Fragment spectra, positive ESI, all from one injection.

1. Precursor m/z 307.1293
mz=144.066; i=386; id=C6H10NO3+
mz=245.093; i=169
mz=247.108; i=217; id=C13H15N2O3+ (loss of C2H4O2)
mz=263.103; i=244; id=C13H15N2O4+ (loss of C2H4O)
mz=264.108; i=155
mz=265.119; i=152; id=C13H17N2O4+ (loss of C2H2O)
mz=273.087; i=462; id=C14H13N2O4+ (loss of CH6O)
mz=291.098; i=999; id=C14H15N2O5+ (loss of CH4)
mz=291.134; i=441
mz=292.082; i=169
Result: Ion formula C15H19N2O5+; adduct and structure open. A better scan would help confirm this. (p = 0.96). Eluted at 1.1 min.

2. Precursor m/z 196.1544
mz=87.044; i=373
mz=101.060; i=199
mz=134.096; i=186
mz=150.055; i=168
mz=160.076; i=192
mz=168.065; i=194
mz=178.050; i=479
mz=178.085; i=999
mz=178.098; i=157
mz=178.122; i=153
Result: Best ion formula, uncertain: C8H22NO4+. This spectrum alone may not be enough to confirm it. Eluted at 1.0 min.

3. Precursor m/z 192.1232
mz=98.060; i=232; id=C5H8NO+ (loss of C3H10O3)
mz=98.096; i=333; id=C6H12N+ (loss of C2H6O4)
mz=102.055; i=147; id=C4H8NO2+ (loss of C4H10O2)
mz=118.086; i=434; id=C5H12NO2+ (loss of C3H6O2)
mz=128.019; i=295
mz=133.065; i=405
mz=156.138; i=286
mz=160.097; i=610; id=C7H14NO3+ (loss of CH4O)
mz=174.115; i=160
mz=174.149; i=999
Result: Likely formula C8H17NO4 ([M+H]+, ion C8H18NO4+). (p = 0.94). Eluted at 0.7 min.

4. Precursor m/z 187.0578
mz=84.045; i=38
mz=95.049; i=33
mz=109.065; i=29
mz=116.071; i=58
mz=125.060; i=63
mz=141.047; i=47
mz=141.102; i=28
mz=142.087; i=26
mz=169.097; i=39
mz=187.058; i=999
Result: Fragments with one fitting formula: 84.045 C4H6NO+. Eluted at 0.9 min.

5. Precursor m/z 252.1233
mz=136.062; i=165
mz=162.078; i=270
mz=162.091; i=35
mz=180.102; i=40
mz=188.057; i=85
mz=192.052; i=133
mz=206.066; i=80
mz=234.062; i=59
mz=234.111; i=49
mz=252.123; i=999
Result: Best ion formula, uncertain: C13H18NO4+. A better scan would help confirm this. Eluted at 1.0 min.

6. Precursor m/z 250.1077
mz=126.055; i=16; id=C6H8NO2+
mz=138.055; i=16; id=C7H8NO2+
mz=188.107; i=15; id=C12H14NO+ (loss of CH2O3)
mz=190.086; i=16; id=C11H12NO2+ (loss of C2H4O2)
mz=204.102; i=38; id=C12H14NO2+ (loss of CH2O2)
mz=206.116; i=23
mz=208.955; i=17
mz=232.099; i=48
mz=232.135; i=20
mz=250.107; i=999; id=precursor
Result: Ion formula C13H16NO4+; adduct and structure open. (p = 0.99). Eluted at 0.8 min.

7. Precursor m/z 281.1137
mz=219.112; i=43; id=C12H15N2O2+ (loss of CH2O3)
mz=221.093; i=30; id=C11H13N2O3+ (loss of C2H4O2)
mz=235.107; i=56; id=C12H15N2O3+ (loss of CH2O2)
mz=237.123; i=39; id=C12H17N2O3+ (loss of CO2)
mz=245.092; i=41; id=C13H13N2O3+ (loss of 2 H2O)
mz=263.067; i=45
mz=263.103; i=227; id=C13H15N2O4+ (loss of H2O)
mz=263.139; i=72
mz=264.087; i=37; id=C13H14NO5+ (loss of NH3)
mz=281.114; i=999; id=precursor
Result: Ion formula C13H17N2O5+; adduct and structure open. A better scan would help confirm this. (p = 0.95). Eluted at 1.0 min.

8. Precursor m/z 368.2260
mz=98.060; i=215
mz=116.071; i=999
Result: Fragments with one fitting formula: 116.071 C5H10NO2+, 98.060 C5H8NO+. Candidate ion formulas, none certain: C20H34NO3S+ (score 0.35, explains 61%). Eluted at 0.7 min.

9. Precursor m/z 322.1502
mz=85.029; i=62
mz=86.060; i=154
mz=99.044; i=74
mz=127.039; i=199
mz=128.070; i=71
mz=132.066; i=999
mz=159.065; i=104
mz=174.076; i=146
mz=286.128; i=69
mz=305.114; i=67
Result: Candidate ion formulas, none certain: C13H24NO8+ (score 0.66, explains 80%). Assuming C13H24NO8+: fragment formulas: 174.076 C7H12NO4+, 159.065 C7H11O4+, 127.039 C6H7O3+, 99.044 C5H7O2+, 85.029 C4H5O2+. Eluted at 0.9 min.

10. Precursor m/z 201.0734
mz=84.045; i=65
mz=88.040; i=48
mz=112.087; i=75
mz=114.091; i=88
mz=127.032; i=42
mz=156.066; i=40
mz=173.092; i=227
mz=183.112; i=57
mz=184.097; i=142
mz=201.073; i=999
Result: Fragments with one fitting formula: 156.066 C7H10NO3+, 84.045 C4H6NO+. Eluted at 1.0 min.

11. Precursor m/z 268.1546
mz=124.039; i=27; id=C6H6NO2+
mz=194.117; i=9; id=C11H16NO2+ (loss of C3H6O2)
mz=208.098; i=9; id=C11H14NO3+ (loss of C3H8O)
mz=208.133; i=32; id=C12H18NO2+ (loss of C2H4O2)
mz=222.149; i=8; id=C13H20NO2+ (loss of CH2O2)
mz=224.128; i=8; id=C12H18NO3+ (loss of C2H4O)
mz=244.938; i=9
mz=250.107; i=18
mz=250.144; i=22; id=C14H20NO3+ (loss of H2O)
mz=268.155; i=999; id=precursor
Result: Likely formula C14H21NO4 ([M+H]+, ion C14H22NO4+). (p = 0.83). Eluted at 0.7 min.
Candidates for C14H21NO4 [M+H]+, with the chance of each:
diethofencarb, CCOc1ccc(NC(=O)OC(C)C)cc1OCC (44%)
none of these (56%)

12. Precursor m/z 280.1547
mz=120.024; i=9
mz=182.118; i=10; id=C10H16NO2+ (loss of C5H6O2)
mz=218.101; i=9
mz=220.097; i=12; id=C12H14NO3+ (loss of C3H8O)
mz=220.133; i=8; id=C13H18NO2+ (loss of C2H4O2)
mz=234.113; i=9; id=C13H16NO3+ (loss of C2H6O)
mz=248.111; i=22
mz=262.108; i=19
mz=262.145; i=13; id=C15H20NO3+ (loss of H2O)
mz=280.155; i=999; id=precursor
Result: Best ion formula, uncertain: C15H22NO4+. (p = 0.87). Eluted at 0.8 min.

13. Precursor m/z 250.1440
mz=111.044; i=47; id=C6H7O2+
mz=124.076; i=82; id=C7H10NO+
mz=138.055; i=26; id=C7H8NO2+
mz=140.071; i=31; id=C7H10NO2+
mz=204.102; i=45; id=C12H14NO2+ (loss of C2H6O)
mz=206.117; i=26
mz=218.102; i=27
mz=232.097; i=87
mz=232.136; i=38
mz=250.145; i=999; id=precursor
Result: Ion formula C14H20NO3+; adduct and structure open. (p = 0.99). Eluted at 1.2 min.

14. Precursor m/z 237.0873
mz=146.060; i=660; id=C9H8NO+ (loss of C2H5NO3)
mz=165.102; i=45; id=C9H13N2O+ (loss of C2O3)
mz=175.087; i=76; id=C10H11N2O+ (loss of CH2O3)
mz=191.082; i=100; id=C10H11N2O2+ (loss of CH2O2)
mz=191.118; i=44
mz=193.097; i=71; id=C10H13N2O2+ (loss of CO2)
mz=201.066; i=171; id=C11H9N2O2+ (loss of 2 H2O)
mz=219.077; i=372; id=C11H11N2O3+ (loss of H2O)
mz=219.112; i=238
mz=237.087; i=999; id=precursor
Result: Likely formula C11H12N2O4 ([M+H]+, ion C11H13N2O4+). A better scan would help confirm this. (p = 0.74). Eluted at 1.1 min.

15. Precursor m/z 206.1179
mz=88.076; i=50; id=C4H10NO+
mz=99.044; i=32; id=C5H7O2+
mz=112.076; i=18; id=C6H10NO+ (loss of C6H6O)
mz=113.060; i=40; id=C6H9O2+ (loss of C6H7N)
mz=118.086; i=38; id=C5H12NO2+ (loss of C7H4)
mz=132.102; i=41
mz=160.112; i=19; id=C11H14N+ (loss of CH2O2)
mz=174.113; i=34
mz=188.129; i=17
mz=206.118; i=999; id=precursor
Result: Ion formula C12H16NO2+; adduct and structure open. A better scan would help confirm this. (p = 0.93). Eluted at 0.7 min.

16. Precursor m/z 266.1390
mz=194.118; i=18; id=C11H16NO2+ (loss of C3H4O2)
mz=202.086; i=17; id=C12H12NO2+ (loss of C2H8O2)
mz=204.101; i=17
mz=206.118; i=23; id=C12H16NO2+ (loss of C2H4O2)
mz=220.097; i=19; id=C12H14NO3+ (loss of C2H6O)
mz=220.134; i=14; id=C13H18NO2+ (loss of CH2O2)
mz=248.089; i=53
mz=248.125; i=32
mz=249.124; i=14
mz=266.139; i=999; id=precursor
Result: Ion formula C14H20NO4+; adduct and structure open. (p = 0.99). Eluted at 1.0 min.

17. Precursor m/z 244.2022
mz=100.112; i=885; id=C6H14N+
mz=114.091; i=139; id=C6H12NO+
mz=117.138; i=46; id=C6H17N2+
mz=128.071; i=72; id=C6H10NO2+
mz=131.118; i=65; id=C6H15N2O+
mz=140.107; i=40; id=C8H14NO+
mz=209.165; i=273; id=C12H21N2O+ (loss of H2O + NH3)
mz=227.175; i=298; id=C12H23N2O2+ (loss of NH3)
mz=244.202; i=999; id=precursor
Result: [M+H]+ of C12H25N3O2; best candidate, uncertain: N'-(6-aminohexyl)hexanediamide, NCCCCCCNC(=O)CCCCC(N)=O. (p = 0.50). Eluted at 1.0 min.
Candidates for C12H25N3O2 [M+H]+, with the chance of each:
N'-(6-aminohexyl)hexanediamide, NCCCCCCNC(=O)CCCCC(N)=O (50%)
none of these (50%)

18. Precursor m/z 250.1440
mz=124.076; i=16; id=C7H10NO+
mz=126.055; i=13; id=C6H8NO2+
mz=188.107; i=21; id=C12H14NO+ (loss of C2H6O2)
mz=190.087; i=20; id=C11H12NO2+ (loss of C3H8O)
mz=190.123; i=12; id=C12H16NO+ (loss of C2H4O2)
mz=204.102; i=43; id=C12H14NO2+ (loss of C2H6O)
mz=206.116; i=26
mz=232.099; i=46
mz=232.134; i=29
mz=250.144; i=999; id=precursor
Result: Ion formula C14H20NO3+; adduct and structure open. (p = 1.00). Eluted at 0.7 min.

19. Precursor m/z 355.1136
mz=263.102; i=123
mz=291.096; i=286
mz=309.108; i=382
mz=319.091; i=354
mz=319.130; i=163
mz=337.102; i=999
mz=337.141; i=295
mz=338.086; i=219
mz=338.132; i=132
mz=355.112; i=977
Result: Likely formula C15H18N2O8 ([M+H]+, ion C15H19N2O8+). Eluted at 1.1 min.

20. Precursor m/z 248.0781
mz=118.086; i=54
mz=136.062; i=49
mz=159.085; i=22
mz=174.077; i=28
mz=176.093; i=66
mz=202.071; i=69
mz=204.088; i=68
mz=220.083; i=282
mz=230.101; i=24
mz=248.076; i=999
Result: Precursor loses CO to 220.083, CO2 to 204.088. Candidate ion formulas, none certain: C10H10N5O3+ (score 0.92, explains 54%). If right, neutral C10H9N5O3, [M+H]+. Assuming C10H10N5O3+: peaks explained: 220.083 C9H10N5O2+, 204.088 C9H10N5O+, 176.093 C8H10N5+, 174.077 C8H8N5+, 136.062 C5H6N5+. Eluted at 0.9 min.

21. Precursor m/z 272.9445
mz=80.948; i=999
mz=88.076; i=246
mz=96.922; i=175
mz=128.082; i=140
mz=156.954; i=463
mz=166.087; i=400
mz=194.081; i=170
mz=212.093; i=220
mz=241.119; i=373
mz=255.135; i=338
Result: Likely inorganic or metal-containing ion. A better scan would help confirm this. (p = 0.78). Eluted at 0.6 min.

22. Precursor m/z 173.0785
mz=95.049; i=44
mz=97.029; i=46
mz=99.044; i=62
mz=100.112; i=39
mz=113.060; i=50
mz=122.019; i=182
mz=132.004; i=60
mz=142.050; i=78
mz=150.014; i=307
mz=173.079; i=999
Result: Best ion formula, uncertain: C6H14NaO4+. Eluted at 1.1 min.

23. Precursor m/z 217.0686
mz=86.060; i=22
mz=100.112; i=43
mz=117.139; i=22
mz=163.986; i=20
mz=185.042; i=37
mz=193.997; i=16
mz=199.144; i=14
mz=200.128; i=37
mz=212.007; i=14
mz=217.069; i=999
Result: Likely inorganic or metal-containing ion. A better scan would help confirm this. (p = 0.78). Eluted at 0.7 min.

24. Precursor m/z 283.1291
mz=111.044; i=49; id=C6H7O2+
mz=132.905; i=36
mz=209.165; i=45
mz=237.088; i=61; id=C11H13N2O4+ (loss of C2H6O)
mz=237.124; i=41; id=C12H17N2O3+ (loss of CH2O2)
mz=247.073; i=45
mz=247.108; i=42; id=C13H15N2O3+ (loss of 2 H2O)
mz=265.082; i=164
mz=265.119; i=122; id=C13H17N2O4+ (loss of H2O)
mz=283.130; i=999; id=precursor
Result: Best ion formula, uncertain: C13H19N2O5+. (p = 0.67). Eluted at 1.0 min.

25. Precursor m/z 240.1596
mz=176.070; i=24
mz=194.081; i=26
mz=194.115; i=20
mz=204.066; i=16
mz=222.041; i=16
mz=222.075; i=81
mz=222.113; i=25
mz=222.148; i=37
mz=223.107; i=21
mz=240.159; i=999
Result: Best ion formula, uncertain: C13H22NO3+. A better scan would help confirm this. Eluted at 1.2 min.

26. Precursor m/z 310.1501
mz=116.071; i=335; id=C5H10NO2+
mz=130.087; i=353; id=C6H12NO2+
mz=146.081; i=362; id=C6H12NO3+
mz=193.085; i=260
mz=260.113; i=292; id=C11H18NO6+ (loss of CH6O2)
mz=266.152; i=302
mz=278.124; i=999; id=C11H20NO7+ (loss of CH4O)
mz=292.141; i=579
mz=293.079; i=255
mz=293.115; i=362
Result: Likely formula C12H23NO8 ([M+H]+, ion C12H24NO8+). (p = 0.82). Eluted at 0.9 min.

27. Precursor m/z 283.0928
mz=111.044; i=191; id=C6H7O2+
mz=175.087; i=90; id=C10H11N2O+
mz=219.078; i=125; id=C11H11N2O3+ (loss of CH2O2 + H2O)
mz=221.092; i=90; id=C11H13N2O3+ (loss of CH2O3)
mz=237.088; i=208; id=C11H13N2O4+ (loss of CH2O2)
mz=237.124; i=109
mz=247.072; i=151; id=C12H11N2O4+ (loss of 2 H2O)
mz=265.082; i=713; id=C12H13N2O5+ (loss of H2O)
mz=265.118; i=281
mz=283.094; i=999; id=precursor
Result: Likely formula C12H14N2O6 ([M+H]+, ion C12H15N2O6+). (p = 0.84). Eluted at 0.9 min.

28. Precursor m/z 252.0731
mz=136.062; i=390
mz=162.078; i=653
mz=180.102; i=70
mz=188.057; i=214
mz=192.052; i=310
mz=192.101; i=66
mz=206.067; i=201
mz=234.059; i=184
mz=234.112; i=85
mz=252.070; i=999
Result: Precursor loses CH2O2 to 206.067, C2H4O2 to 192.052, CH2O2 + H2O to 188.057. Candidate ion formulas, none certain: C9H10N5O4+ (score 0.93, explains 46%). If right, neutral C9H9N5O4, [M+H]+. Assuming C9H10N5O4+: fragment formulas: 206.067 C8H8N5O2+, 192.052 C7H6N5O2+, 188.057 C8H6N5O+, 162.078 C7H8N5+, 136.062 C5H6N5+. Eluted at 0.9 min.

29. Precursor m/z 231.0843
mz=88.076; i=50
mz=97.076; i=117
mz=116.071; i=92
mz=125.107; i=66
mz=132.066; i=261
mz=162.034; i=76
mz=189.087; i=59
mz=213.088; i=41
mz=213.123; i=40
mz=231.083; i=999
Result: Fragments with one fitting formula: 97.076 C5H9N2+, 88.076 C4H10NO+. Eluted at 0.9 min.

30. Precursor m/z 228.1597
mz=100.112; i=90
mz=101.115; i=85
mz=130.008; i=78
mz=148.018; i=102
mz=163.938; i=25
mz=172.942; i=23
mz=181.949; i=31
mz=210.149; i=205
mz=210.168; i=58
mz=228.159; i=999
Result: Ion formula C12H22NO3+; adduct and structure open. A better scan would help confirm this. Eluted at 0.8 min.

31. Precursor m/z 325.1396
mz=218.081; i=39; id=C12H12NO3+
mz=263.105; i=46
mz=279.097; i=67; id=C13H15N2O5+ (loss of C2H6O)
mz=279.134; i=45; id=C14H19N2O4+ (loss of CH2O2)
mz=289.081; i=62
mz=289.118; i=74; id=C15H17N2O4+ (loss of 2 H2O)
mz=307.092; i=213
mz=307.129; i=194; id=C15H19N2O5+ (loss of H2O)
mz=308.117; i=51
mz=325.141; i=999; id=precursor
Result: Likely formula C15H20N2O6 ([M+H]+, ion C15H21N2O6+). (p = 0.75). Eluted at 1.2 min.

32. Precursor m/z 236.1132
mz=84.045; i=367; id=C4H6NO+
mz=98.060; i=203; id=C5H8NO+
mz=126.055; i=999; id=C6H8NO2+
mz=138.055; i=916; id=C7H8NO2+ (loss of C2H10O4)
mz=144.066; i=498; id=C6H10NO3+ (loss of C3H8O3)
mz=168.066; i=265; id=C8H10NO3+ (loss of CH8O3)
mz=186.076; i=346; id=C8H12NO4+ (loss of CH6O2)
mz=204.087; i=415; id=C8H14NO5+ (loss of CH4O)
mz=218.081; i=293
mz=218.102; i=185; id=C9H16NO5+ (loss of H2O)
Result: [M+H]+ of C9H17NO6; probably Methyl 2-acetamido-2-deoxy-glucopyranoside, COC1OC(CO)C(O)C(O)C1NC(C)=O or a near isomer. Likely class: Organooxygen compounds. (p = 0.76). Eluted at 0.9 min.

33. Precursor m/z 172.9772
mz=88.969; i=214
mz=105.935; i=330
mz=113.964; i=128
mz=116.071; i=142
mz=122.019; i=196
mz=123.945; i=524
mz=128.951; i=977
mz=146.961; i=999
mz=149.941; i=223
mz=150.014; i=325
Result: Likely inorganic or metal-containing ion. (p = 0.80). Eluted at 0.9 min.

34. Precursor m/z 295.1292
mz=189.034; i=28
mz=233.092; i=42; id=C12H13N2O3+ (loss of C2H6O2)
mz=249.087; i=40; id=C12H13N2O4+ (loss of C2H6O)
mz=249.125; i=33; id=C13H17N2O3+ (loss of CH2O2)
mz=251.103; i=40; id=C12H15N2O4+ (loss of C2H4O)
mz=251.139; i=90; id=C13H19N2O3+ (loss of CO2)
mz=259.072; i=45
mz=277.082; i=167
mz=277.119; i=143; id=C14H17N2O4+ (loss of H2O)
mz=295.130; i=999; id=precursor
Result: Ion formula C14H19N2O5+; adduct and structure open. (p = 0.98). Eluted at 1.0 min.

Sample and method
Source given for the study: environmental samples
Acquired on: Q Exactive
Extract: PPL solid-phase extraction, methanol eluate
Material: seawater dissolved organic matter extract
Setting: dark incubation experiment
Project: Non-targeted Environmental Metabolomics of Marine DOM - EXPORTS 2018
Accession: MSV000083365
